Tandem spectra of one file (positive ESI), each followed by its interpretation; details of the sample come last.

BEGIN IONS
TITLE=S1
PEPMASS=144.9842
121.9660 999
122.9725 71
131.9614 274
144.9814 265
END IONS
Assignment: Reads as chromium adduct ion (CrC2H7NO3+). It comes off at 626 s.

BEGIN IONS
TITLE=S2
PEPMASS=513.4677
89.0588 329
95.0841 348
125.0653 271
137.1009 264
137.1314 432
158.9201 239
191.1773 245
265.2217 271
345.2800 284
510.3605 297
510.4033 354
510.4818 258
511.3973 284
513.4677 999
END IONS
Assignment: Small ions: 137.1314 C10H17+, 89.0588 C4H9O2+. It comes off at 610 s.

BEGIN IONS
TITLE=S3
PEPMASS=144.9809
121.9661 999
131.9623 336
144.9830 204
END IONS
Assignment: Reads as inorganic or metal-containing ion. It comes off at 618 s.

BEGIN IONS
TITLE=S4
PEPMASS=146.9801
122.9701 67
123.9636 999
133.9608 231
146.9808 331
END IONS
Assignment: Reads as inorganic or metal-containing ion. It comes off at 624 s.

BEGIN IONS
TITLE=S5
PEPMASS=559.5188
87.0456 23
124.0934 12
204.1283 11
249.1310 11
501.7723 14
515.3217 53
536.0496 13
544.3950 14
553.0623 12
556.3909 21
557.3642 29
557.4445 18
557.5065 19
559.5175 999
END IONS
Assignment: The ion is C34H68N2NaO2+. This ion alone may not settle the call. It comes off at 628 s.

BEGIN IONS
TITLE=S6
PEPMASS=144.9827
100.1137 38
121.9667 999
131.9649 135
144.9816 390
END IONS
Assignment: Reads as inorganic or metal-containing ion. It comes off at 604 s.

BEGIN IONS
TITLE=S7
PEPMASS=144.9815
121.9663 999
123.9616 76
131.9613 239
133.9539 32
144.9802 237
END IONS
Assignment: Reads as inorganic or metal-containing ion. It comes off at 605 s.

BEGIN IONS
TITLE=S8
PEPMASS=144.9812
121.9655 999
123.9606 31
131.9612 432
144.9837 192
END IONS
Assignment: Reads as inorganic or metal-containing ion. It comes off at 619 s.

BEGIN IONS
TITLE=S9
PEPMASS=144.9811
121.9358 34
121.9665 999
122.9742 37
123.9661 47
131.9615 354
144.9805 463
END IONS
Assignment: Reads as inorganic or metal-containing ion. It comes off at 618 s.

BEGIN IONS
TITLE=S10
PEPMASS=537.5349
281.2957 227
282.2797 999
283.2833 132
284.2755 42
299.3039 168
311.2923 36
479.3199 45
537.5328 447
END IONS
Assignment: Tentatively N-[2-(hexadecanoylamino)ethyl]hexadecanamide, CCCCCCCCCCCCCCCC(=O)NCCNC(=O)CCCCCCCCCCCCCCC or a related isomer (C34H68N2O2, [M+H]+). It comes off at 628 s.
Ranked candidates for C34H68N2O2 [M+H]+: N-[2-(hexadecanoylamino)ethyl]hexadecanamide, CCCCCCCCCCCCCCCC(=O)NCCNC(=O)CCCCCCCCCCCCCCC, p=0.66; other, p=0.34
Fragment ions: m/z 281.2957 C18H37N2+; m/z 282.2797 C18H36NO+; m/z 299.3039 C18H39N2O+; m/z 537.5328 C34H69N2O2+ (precursor)

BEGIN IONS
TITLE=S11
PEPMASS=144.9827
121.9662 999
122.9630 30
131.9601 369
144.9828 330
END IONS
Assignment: Reads as inorganic or metal-containing ion. It comes off at 625 s.

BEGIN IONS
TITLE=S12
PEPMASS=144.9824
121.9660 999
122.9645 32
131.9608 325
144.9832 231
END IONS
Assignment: Reads as inorganic or metal-containing ion. It comes off at 606 s.

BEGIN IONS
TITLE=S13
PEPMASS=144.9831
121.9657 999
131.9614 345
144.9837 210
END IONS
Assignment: Best ion formula, uncertain: C5H2N2NaS+. This scan alone may not settle the call. Some main peaks are unassigned, so the spectrum may be mixed. It comes off at 600 s.

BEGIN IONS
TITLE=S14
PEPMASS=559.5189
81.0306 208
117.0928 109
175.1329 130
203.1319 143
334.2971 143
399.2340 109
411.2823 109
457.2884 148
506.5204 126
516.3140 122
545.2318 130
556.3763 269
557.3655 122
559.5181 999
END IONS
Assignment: The ion is C34H68N2NaO2+. This ion alone may not settle the call. It comes off at 626 s.

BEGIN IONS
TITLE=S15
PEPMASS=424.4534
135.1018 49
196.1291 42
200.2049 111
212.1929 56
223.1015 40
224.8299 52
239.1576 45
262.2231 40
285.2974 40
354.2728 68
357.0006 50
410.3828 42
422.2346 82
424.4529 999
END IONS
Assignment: Best ion formula, uncertain: C28H58NO+. This scan alone may not settle the call. It comes off at 600 s.

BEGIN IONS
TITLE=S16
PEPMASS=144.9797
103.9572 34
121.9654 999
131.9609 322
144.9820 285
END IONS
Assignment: Reads as inorganic or metal-containing ion. It comes off at 611 s.

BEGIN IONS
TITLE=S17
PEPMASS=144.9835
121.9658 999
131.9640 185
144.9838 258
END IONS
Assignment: Reads as inorganic or metal-containing ion. It comes off at 614 s.

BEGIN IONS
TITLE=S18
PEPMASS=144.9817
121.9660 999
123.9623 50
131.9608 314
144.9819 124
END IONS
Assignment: Reads as inorganic or metal-containing ion. It comes off at 627 s.

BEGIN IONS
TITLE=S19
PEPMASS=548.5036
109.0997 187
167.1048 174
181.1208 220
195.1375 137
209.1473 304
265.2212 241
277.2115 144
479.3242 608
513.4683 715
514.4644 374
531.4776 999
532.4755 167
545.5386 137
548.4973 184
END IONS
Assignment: Best ion formula, uncertain: C35H66NO3+. It comes off at 609 s.

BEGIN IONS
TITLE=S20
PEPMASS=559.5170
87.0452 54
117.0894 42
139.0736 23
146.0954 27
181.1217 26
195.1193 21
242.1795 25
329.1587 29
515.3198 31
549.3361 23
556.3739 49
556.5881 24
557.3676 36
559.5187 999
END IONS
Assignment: The ion is C34H68N2NaO2+. This ion alone may not settle the call. It comes off at 627 s.

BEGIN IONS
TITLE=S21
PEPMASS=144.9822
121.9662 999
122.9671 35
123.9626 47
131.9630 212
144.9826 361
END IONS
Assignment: Reads as inorganic or metal-containing ion. It comes off at 628 s.

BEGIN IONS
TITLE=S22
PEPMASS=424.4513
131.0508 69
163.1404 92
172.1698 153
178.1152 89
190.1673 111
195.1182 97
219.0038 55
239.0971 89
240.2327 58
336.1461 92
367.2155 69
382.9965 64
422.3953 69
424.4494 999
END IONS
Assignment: Best ion formula, uncertain: C28H58NO+. This scan alone may not settle the call. It comes off at 601 s.

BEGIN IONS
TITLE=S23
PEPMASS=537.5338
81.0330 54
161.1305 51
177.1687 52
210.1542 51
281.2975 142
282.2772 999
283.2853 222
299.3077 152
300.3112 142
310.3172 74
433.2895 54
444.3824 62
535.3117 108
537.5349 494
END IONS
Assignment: C34H69N2O2+; most likely C34H68N2O2 as [M+H]+. No structure assigned. This scan alone may not settle the call. It comes off at 627 s.
Ranked candidates for C34H68N2O2 [M+H]+: N-[2-(hexadecanoylamino)ethyl]hexadecanamide, CCCCCCCCCCCCCCCC(=O)NCCNC(=O)CCCCCCCCCCCCCCC, p=0.45; other, p=0.55
Fragment ions: m/z 81.0330 C5H5O+; m/z 282.2772 C18H36NO+; m/z 537.5349 C34H69N2O2+ (precursor)

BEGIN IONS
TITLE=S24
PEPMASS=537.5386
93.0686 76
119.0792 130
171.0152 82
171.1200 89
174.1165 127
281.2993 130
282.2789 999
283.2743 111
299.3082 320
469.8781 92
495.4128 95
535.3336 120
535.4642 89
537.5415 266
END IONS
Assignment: Tentatively N-[2-(hexadecanoylamino)ethyl]hexadecanamide, CCCCCCCCCCCCCCCC(=O)NCCNC(=O)CCCCCCCCCCCCCCC or a related isomer (C34H68N2O2, [M+H]+). Class: Fatty Acyls. This scan alone may not settle the call. It comes off at 627 s.
Ranked candidates for C34H68N2O2 [M+H]+: N-[2-(hexadecanoylamino)ethyl]hexadecanamide, CCCCCCCCCCCCCCCC(=O)NCCNC(=O)CCCCCCCCCCCCCCC, p=0.61; other, p=0.39
Fragment ions: m/z 282.2789 C18H36NO+; m/z 283.2743 C17H35N2O+

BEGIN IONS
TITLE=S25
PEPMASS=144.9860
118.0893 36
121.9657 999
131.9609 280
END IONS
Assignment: Best ion formula, uncertain: C5H2N2NaS+. Some main peaks are unassigned, so the spectrum may be mixed. It comes off at 613 s.

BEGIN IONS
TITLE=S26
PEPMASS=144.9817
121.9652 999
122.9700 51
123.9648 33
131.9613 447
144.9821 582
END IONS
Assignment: Reads as inorganic or metal-containing ion. It comes off at 602 s.

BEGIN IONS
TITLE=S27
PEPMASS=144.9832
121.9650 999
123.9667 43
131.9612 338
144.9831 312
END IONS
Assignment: Best ion formula, uncertain: C5H2N2NaS+. This scan alone may not settle the call. Some main peaks are unassigned, so the spectrum may be mixed. It comes off at 607 s.

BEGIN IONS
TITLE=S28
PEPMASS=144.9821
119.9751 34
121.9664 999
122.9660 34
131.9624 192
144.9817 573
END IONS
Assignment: Reads as inorganic or metal-containing ion. It comes off at 621 s.

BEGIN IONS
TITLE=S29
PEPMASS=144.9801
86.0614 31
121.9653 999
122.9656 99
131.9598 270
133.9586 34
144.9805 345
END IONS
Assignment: Reads as inorganic or metal-containing ion. It comes off at 603 s.

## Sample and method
Organism or sample type: Homo sapiens
Instrument: maXis impact HD
Study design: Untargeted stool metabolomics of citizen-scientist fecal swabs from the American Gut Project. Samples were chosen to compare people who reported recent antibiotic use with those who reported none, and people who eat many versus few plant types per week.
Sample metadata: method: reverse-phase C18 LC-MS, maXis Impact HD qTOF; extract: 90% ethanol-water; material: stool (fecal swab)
Study: American Gut Phase 1 - Metabolomics
Tags: human, stool, fecal, metabolome
